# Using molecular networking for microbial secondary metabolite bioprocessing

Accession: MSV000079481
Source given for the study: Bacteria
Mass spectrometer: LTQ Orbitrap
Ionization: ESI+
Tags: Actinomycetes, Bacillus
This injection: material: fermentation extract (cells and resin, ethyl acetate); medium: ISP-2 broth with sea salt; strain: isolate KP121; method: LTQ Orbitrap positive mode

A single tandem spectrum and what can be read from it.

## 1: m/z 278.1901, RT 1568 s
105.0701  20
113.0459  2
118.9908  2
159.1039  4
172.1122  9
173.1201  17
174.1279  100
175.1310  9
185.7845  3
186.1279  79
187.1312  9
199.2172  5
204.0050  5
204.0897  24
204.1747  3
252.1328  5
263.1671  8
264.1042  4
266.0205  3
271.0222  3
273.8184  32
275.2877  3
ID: By mass alone: 174.1279 C12H16N+, 172.1122 C12H14N+, 105.0701 C8H9+.
